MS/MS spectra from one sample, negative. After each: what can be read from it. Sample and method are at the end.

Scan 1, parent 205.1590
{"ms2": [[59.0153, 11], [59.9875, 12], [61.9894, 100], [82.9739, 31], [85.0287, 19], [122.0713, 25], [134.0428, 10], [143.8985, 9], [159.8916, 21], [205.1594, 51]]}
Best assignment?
Not annotated. The spectrum may be mixed. RT 10.5 min. Collision energy 30.

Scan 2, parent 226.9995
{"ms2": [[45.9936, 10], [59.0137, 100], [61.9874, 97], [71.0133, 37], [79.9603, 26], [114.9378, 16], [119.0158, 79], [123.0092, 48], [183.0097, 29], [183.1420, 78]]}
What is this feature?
By mass alone: 71.0133 C3H3O2-, 59.0137 C2H3O2-. The spectrum may be mixed. RT 10.8 min. Collision energy 30.

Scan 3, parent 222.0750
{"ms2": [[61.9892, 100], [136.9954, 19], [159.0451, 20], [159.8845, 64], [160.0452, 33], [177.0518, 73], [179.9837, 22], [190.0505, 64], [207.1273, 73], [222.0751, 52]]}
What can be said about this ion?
Not annotated. The spectrum may be mixed. RT 11.3 min. Collision energy 30.

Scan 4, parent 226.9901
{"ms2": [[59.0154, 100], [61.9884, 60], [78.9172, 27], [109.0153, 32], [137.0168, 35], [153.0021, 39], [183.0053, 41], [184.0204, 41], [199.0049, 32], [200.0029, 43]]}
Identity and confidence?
Not annotated. The spectrum may be mixed. RT 11.4 min. Collision energy 30.

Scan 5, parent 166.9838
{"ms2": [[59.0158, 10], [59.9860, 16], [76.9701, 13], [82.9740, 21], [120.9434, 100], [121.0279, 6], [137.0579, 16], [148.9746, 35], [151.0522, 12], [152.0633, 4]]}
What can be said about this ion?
Mass differences fit H2O to 148.9746, C2H6O to 120.9434. The spectrum may be mixed. RT 11.5 min. Collision energy 30.

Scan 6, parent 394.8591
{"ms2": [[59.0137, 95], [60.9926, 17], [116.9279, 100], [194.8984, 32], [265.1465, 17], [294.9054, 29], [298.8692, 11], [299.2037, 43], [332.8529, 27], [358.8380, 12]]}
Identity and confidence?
Mass differences fit 2 H2O to 358.8380. By mass alone: 59.0137 C2H3O2-. RT 11.6 min. Collision energy 30.

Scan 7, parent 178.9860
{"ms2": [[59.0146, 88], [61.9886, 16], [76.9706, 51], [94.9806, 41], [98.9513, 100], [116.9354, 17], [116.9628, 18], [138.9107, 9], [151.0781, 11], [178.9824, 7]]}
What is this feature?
Likely inorganic or metal-containing ion. The spectrum may be mixed. RT 11.6 min. Collision energy 30.

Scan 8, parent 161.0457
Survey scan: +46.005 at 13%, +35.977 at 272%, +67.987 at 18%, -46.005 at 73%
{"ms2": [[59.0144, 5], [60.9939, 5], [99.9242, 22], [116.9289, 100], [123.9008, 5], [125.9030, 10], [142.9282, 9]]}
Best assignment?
Likely inorganic or metal-containing ion. RT 11.9 min. Collision energy 30.

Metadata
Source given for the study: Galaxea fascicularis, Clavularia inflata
Mass spectrometer: ABI Sciex 6600 TripleTOF
Study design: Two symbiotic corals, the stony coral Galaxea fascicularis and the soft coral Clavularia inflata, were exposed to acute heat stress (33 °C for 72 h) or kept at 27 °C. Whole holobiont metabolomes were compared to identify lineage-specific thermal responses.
Preparation in this study: Frozen holobiont ground, extracted with methanol/acetonitrile/water (2:2:1), dried, reconstituted in acetonitrile/water; HILIC (BEH Amide) LC-MS/MS on TripleTOF 6600, IDA, positive and negative modes.
Run details: method: HILIC, negative mode; treatment: heat stress (33 °C); material: whole coral holobiont; time: 72 h
Study: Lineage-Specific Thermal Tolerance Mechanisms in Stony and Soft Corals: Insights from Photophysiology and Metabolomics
